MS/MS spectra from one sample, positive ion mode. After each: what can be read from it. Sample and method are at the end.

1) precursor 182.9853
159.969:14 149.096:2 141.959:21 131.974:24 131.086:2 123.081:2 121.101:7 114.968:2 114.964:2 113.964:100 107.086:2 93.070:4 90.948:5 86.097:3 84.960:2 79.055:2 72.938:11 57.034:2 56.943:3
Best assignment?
Likely inorganic or metal-containing ion. (p = 0.80). Eluted at 2.8 min.

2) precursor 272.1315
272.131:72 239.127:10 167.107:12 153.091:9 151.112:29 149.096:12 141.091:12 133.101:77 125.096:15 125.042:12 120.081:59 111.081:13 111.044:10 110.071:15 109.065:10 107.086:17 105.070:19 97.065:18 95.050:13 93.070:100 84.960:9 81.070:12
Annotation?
Tentative composition C13H22NO3S+. (p = 0.53). Eluted at 2.7 min.
Peak formulas, by exact mass: 272.131: C13H22NO3S+ precursor; 167.107: C10H15O2+ (C3H7NOS lost); 153.091: C9H13O2+ (C4H9NOS lost); 151.112: C10H15O+ (C3H7NO2S lost); 149.096: C10H13O+ (C3H9NO2S lost); 141.091: C8H13O2+ (C5H9NOS lost); 133.101: C10H13+ (C3H9NO3S lost); 125.096: C8H13O+ (C5H9NO2S lost); 125.042: C7H9S+ (C6H13NO3 lost); 120.081: C8H10N+ (C5H12O3S lost); 111.081: C7H11O+ (C6H11NO2S lost); 111.044: C6H7O2+ (C7H15NOS lost); 109.065: C7H9O+ (C6H13NO2S lost); 107.086: C8H11+ (C5H11NO3S lost); 105.070: C8H9+ (C5H13NO3S lost); 97.065: C6H9O+ (C7H13NO2S lost); 95.050: C6H7O+ (C7H15NO2S lost); 93.070: C7H9+ (C6H13NO3S lost); 81.070: C6H9+ (C7H13NO3S lost)

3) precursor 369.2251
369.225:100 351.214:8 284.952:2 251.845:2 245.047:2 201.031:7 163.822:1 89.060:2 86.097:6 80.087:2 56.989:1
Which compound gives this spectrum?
Mass differences fit H2O to 351.214. Fragments with one fitting formula: 89.060 C4H9O2+, 86.097 C5H12N+. Formula: undetermined. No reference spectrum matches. Eluted at 2.8 min.

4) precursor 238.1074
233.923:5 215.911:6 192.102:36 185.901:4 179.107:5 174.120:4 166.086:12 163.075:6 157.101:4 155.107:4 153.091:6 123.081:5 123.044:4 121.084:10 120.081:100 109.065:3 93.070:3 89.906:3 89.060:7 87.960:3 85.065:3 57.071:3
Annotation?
Tentatively N-lactoyl-phenylalanine, CC(O)C(=O)NC(Cc1ccccc1)C(=O)O (C12H15NO4, [M+H]+). Class: Carboxylic acids and derivatives. (p = 0.55). Eluted at 2.8 min.
Ranked candidates for C12H15NO4 [M+H]+: N-lactoyl-phenylalanine, CC(O)C(=O)NC(Cc1ccccc1)C(=O)O (55%); 3-hydroxypropionyl phenylalanine, O=C(CCO)NC(Cc1ccccc1)C(=O)O (7%); something else (38%)
Peak formulas, by exact mass: 192.102: C11H14NO2+ (CH2O2 lost); 179.107: C11H15O2+ (CHNO2 lost); 166.086: C9H12NO2+ (C3H4O2 lost); 163.075: C10H11O2+ (C2H5NO2 lost); 155.107: C9H15O2+ (C3HNO2 lost); 153.091: C9H13O2+ (C3H3NO2 lost); 123.081: C8H11O+ (C4H5NO3 lost); 120.081: C8H10N+ (C4H6O4 lost); 89.060: C4H9O2+ (C8H7NO2 lost)

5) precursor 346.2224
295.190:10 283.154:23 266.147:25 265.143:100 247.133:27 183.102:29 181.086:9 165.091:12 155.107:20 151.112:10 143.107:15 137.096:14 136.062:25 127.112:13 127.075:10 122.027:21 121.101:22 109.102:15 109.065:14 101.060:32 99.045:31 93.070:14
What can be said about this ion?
Tentative composition C17H32NO6+. (p = 0.66). Eluted at 2.8 min.
Ranked candidates for C17H28O6 [M+NH4]+: CCOC1OC2OC3(C)CCC4C(C)C(O)CC(C1C)C24OO3 (15%); CCOC1OC2OC3(C)CC(O)C4C(C)CCC(C1C)C24OO3 (9%); CCOC1OC2OC3(C)CCC4C(CO)CCC(C1C)C24OO3 (9%); something else (67%)
Peak formulas, by exact mass: 283.154: C15H23O5+ (C2H9NO lost); 265.143: C15H21O4+ (C2H11NO2 lost); 247.133: C15H19O3+ (C2H13NO3 lost); 183.102: C10H15O3+ (C7H17NO3 lost); 181.086: C10H13O3+ (C7H19NO3 lost); 165.091: C10H13O2+ (C7H19NO4 lost); 155.107: C9H15O2+ (C8H17NO4 lost); 151.112: C10H15O+ (C7H17NO5 lost); 143.107: C8H15O2+; 137.096: C9H13O+; 127.112: C8H15O+; 127.075: C7H11O2+; 121.101: C9H13+; 109.102: C8H13+; 109.065: C7H9O+; 101.060: C5H9O2+; 99.045: C5H7O2+; 93.070: C7H9+

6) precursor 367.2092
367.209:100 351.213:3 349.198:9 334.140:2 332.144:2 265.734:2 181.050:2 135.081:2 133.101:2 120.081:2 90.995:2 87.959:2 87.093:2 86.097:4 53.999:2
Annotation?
Mass differences fit H2O to 349.198. Fragments with one fitting formula: 135.081 C9H11O+, 133.101 C10H13+, 120.081 C8H10N+, 86.097 C5H12N+. Formula: undetermined. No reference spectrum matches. Eluted at 2.8 min.

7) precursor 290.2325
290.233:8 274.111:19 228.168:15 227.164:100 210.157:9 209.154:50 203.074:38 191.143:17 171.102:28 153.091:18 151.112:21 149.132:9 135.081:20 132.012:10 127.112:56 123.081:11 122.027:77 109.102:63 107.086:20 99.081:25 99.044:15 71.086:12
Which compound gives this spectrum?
Likely formula C15H28O4 ([M+NH4]+, ion C15H32NO4+). (p = 0.83). Eluted at 2.8 min.
Peak formulas, by exact mass: 290.233: C15H32NO4+ precursor; 227.164: C13H23O3+ (C2H9NO lost); 209.154: C13H21O2+ (C2H11NO2 lost); 191.143: C13H19O+ (C2H13NO3 lost); 153.091: C9H13O2+ (C6H19NO2 lost); 151.112: C10H15O+ (C5H17NO3 lost); 149.132: C11H17+ (C4H15NO4 lost); 135.081: C9H11O+ (C6H21NO3 lost); 127.112: C8H15O+ (C7H17NO3 lost); 123.081: C8H11O+ (C7H21NO3 lost); 109.102: C8H13+ (C7H19NO4 lost); 107.086: C8H11+ (C7H21NO4 lost); 99.081: C6H11O+ (C9H21NO3 lost); 99.044: C5H7O2+ (C10H25NO2 lost); 71.086: C5H11+

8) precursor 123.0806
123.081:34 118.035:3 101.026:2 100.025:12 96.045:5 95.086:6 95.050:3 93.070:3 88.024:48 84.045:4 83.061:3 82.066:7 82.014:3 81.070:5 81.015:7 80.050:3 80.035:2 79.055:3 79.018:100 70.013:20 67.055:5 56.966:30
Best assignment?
Likely formula C8H10O ([M+H]+, ion C8H11O+). Eluted at 2.8 min.

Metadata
Species named by the depositors: Homo sapiens
MS platform: Q Exactive
Study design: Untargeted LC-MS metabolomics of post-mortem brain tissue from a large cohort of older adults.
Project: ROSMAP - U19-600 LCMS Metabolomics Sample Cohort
